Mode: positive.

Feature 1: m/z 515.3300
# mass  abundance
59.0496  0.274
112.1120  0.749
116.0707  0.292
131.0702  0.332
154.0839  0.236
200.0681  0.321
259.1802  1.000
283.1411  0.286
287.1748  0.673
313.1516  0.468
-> Fragments with one fitting formula: 131.0702 C6H11O3+, 116.0707 C5H10NO2+, 112.1120 C7H14N+, 59.0496 C3H7O+. No formula scored well. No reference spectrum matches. tR 4.7 min.

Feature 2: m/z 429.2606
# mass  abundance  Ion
75.0265  0.179
81.0698  0.099  C6H9+
85.0285  0.122  C4H5O2+
95.0854  0.124  C7H11+
105.0699  0.054  C8H9+
107.0856  0.138  C8H11+
109.1011  0.098  C8H13+
121.1010  0.094  C9H13+
133.1011  0.058  C10H13+
429.2592  1.000  precursor
-> C24H38NaO5+; most likely C24H38O5 as [M+Na]+. No structure assigned. tR 4.8 min.
Candidates for C24H38O5 [M+Na]+, with the chance of each: 0.24 3-Dehydrocholic acid, CC(CCC(=O)O)C1CCC2C3C(O)CC4CC(=O)CCC4(C)C3CC(O)C12C; 0.76 something else

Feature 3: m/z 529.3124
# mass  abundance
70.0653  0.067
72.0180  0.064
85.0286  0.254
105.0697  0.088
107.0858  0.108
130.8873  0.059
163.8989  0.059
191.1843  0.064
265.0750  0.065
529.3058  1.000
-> Fragments with one fitting formula: 107.0858 C8H11+, 105.0697 C8H9+, 85.0286 C4H5O2+, 70.0653 C4H8N+. Often a marker: 70.0653 (proline immonium); isomers are possible. No formula scored well. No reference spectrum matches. tR 4.8 min.

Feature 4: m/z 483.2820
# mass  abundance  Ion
75.0265  0.291
86.0965  0.182  C5H12N+
176.1065  0.108  C11H14NO+
219.0869  0.088  C10H14NNaO3+•
284.1252  0.220  C15H19NNaO3+ (loss of C11H21NO2)
289.1907  0.206  C17H25N2O2+ (loss of C9H15NaO3)
346.1486  0.098  C16H23N2NaO5+•
368.1848  0.097
438.2615  0.447  C25H37NNaO4+ (loss of CH3NO)
483.2834  1.000  precursor
-> C26H40N2NaO5+; most likely C26H40N2O5 as [M+Na]+. No structure assigned. Another ion of the same compound would help confirm this. tR 4.7 min.

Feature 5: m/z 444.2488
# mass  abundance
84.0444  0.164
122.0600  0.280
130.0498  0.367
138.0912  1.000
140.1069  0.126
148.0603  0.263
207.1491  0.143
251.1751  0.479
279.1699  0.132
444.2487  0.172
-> Tentative formulas, best first: C24H34N3O5+ (score 0.75, explains 95%). The first would be C24H33N3O5 as [M+H]+. If C24H34N3O5+: fragment formulas: 279.1699 C15H23N2O3+, 251.1751 C14H23N2O2+, 207.1491 C12H19N2O+, 148.0603 C5H10NO4+, 140.1069 C8H14NO+, 138.0912 C8H12NO+, 130.0498 C5H8NO3+, 122.0600 C7H8NO+, 84.0444 C4H6NO+. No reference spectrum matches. tR 4.7 min.

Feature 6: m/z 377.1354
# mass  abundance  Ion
81.0701  0.147  C6H9+
95.0853  0.134  C7H11+
107.0859  0.147  C8H11+
109.1008  0.107  C8H13+
121.1003  0.117  C9H13+
145.1015  0.110  C11H13+
283.0599  0.173  C16H11O5+ (loss of C5H11Na)
359.2202  0.365
359.2654  0.124
377.1389  1.000  precursor
-> Best ion formula, uncertain: C21H22NaO5+. A better scan would help confirm this. tR 4.7 min.

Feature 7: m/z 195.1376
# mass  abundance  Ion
58.0655  0.287
81.0700  0.506  C6H9+ (loss of C6H10O2)
93.0698  0.389  C7H9+ (loss of C5H10O2)
95.0855  0.329  C7H11+ (loss of C5H8O2)
107.0854  0.248  C8H11+ (loss of C4H8O2)
113.9635  0.390
135.0439  1.000
135.1167  0.877  C10H15+ (loss of C2H4O2)
177.1274  0.346  C12H17O+ (loss of H2O)
195.1379  0.313  precursor
-> Composition C12H19O2+; not identified further. tR 4.7 min.

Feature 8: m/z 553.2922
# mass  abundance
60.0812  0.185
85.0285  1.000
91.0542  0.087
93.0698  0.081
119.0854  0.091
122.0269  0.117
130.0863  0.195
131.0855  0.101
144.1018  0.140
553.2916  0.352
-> Fragments with one fitting formula: 144.1018 C7H14NO2+, 131.0855 C10H11+, 130.0863 C6H12NO2+, 119.0854 C9H11+, 93.0698 C7H9+, 91.0542 C7H7+, 85.0285 C4H5O2+, 60.0812 C3H10N+. Often a marker: 85.0285 (the acylcarnitine marker); isomers are possible. Tentative formulas, best first: C28H45N2O7S+ (score 0.11, explains 100%). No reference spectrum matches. tR 4.7 min.

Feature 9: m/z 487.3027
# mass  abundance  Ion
81.0700  0.072  C6H9+
95.0856  0.166  C7H11+
107.0852  0.138  C8H11+
119.0857  0.129  C9H11+
121.1009  0.078  C9H13+
135.1163  0.104  C10H15+
149.0955  0.072  C10H13O+
159.1167  0.130  C12H15+
173.1326  0.135  C13H17+
487.3016  1.000  precursor
-> C27H44NaO6+; most likely C27H44O6 as [M+Na]+. No structure assigned. tR 4.7 min.

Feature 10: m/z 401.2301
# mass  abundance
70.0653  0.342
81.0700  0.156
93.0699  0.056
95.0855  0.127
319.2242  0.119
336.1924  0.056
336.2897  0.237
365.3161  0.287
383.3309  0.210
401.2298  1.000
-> Fragments with one fitting formula: 95.0855 C7H11+, 93.0699 C7H9+, 81.0700 C6H9+, 70.0653 C4H8N+. Often a marker: 70.0653 (proline immonium); isomers are possible. No formula scored well. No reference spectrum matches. tR 4.8 min.

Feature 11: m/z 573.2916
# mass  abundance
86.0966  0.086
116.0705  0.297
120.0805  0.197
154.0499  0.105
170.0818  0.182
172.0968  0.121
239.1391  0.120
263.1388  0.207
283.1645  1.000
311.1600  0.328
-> Fragments with one fitting formula: 172.0968 C8H14NO3+, 170.0818 C8H12NO3+, 154.0499 C7H8NO3+, 120.0805 C8H10N+, 116.0705 C5H10NO2+, 86.0966 C5H12N+. Often a marker: 120.0805 (phenylalanine immonium); isomers are possible. No formula scored well. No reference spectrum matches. tR 4.7 min.

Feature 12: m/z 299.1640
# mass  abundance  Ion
67.0546  0.043  C5H7+
81.0699  0.059  C6H9+
95.0853  0.095  C7H11+
119.0856  0.047  C9H11+ (loss of C10H12O3)
157.1016  0.057  C12H13+ (loss of C7H10O3)
159.1170  0.044  C12H15+ (loss of C7H8O3)
171.1169  0.043  C13H15+ (loss of C6H8O3)
179.0338  0.262
197.0443  0.048
299.1646  1.000  precursor
-> Best ion formula, uncertain: C19H23O3+. tR 4.7 min.

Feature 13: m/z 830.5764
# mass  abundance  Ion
243.1377  0.196  C16H19O2+
271.1694  0.129  C18H23O2+
307.2415  0.153  C23H31+
335.2368  0.374  C24H31O+
353.2477  1.000  C24H33O2+
354.2508  0.110
371.2581  0.413  C24H35O3+
389.2679  0.658  C24H37O4+
407.2778  0.494  C24H39O5+
427.2455  0.125
-> [2M+NH4]+ of C24H38O5; a weak lead is 3-Dehydrocholic acid, CC(CCC(=O)O)C1CCC2C3C(O)CC4CC(=O)CCC4(C)C3CC(O)C12C or something close to it. Another ion of the same compound would help confirm this. tR 4.6 min.

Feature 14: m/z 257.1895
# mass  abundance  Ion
95.0855  0.234  C7H11+ (loss of C11H14O)
109.1010  0.250  C8H13+ (loss of C10H12O)
117.0699  0.394  C9H9+ (loss of C9H16O)
131.0857  0.586  C10H11+ (loss of C8H14O)
145.1014  0.447  C11H13+ (loss of C7H12O)
157.1013  0.263  C12H13+ (loss of C6H12O)
159.1165  0.252  C12H15+ (loss of C6H10O)
196.1412  0.685
239.1796  0.268  C18H23+ (loss of H2O)
257.1898  1.000  precursor
-> Composition C18H25O+; not identified further. tR 4.8 min.

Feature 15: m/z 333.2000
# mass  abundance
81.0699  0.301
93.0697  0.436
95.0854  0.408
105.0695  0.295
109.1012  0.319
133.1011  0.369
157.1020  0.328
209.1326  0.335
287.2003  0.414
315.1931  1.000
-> Fragments with one fitting formula: 133.1011 C10H13+, 109.1012 C8H13+, 105.0695 C8H9+, 95.0854 C7H11+, 93.0697 C7H9+, 81.0699 C6H9+. No formula scored well. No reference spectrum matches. tR 4.8 min.

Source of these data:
Organism or sample type: Homo sapiens
MS platform: Q Exactive
Study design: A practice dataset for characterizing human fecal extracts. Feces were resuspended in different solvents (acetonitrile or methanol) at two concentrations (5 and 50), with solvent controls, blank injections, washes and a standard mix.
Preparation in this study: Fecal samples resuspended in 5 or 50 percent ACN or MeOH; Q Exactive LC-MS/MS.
Material: feces
Extract: 5% methanol
Data set: Fecal characterization test dataset
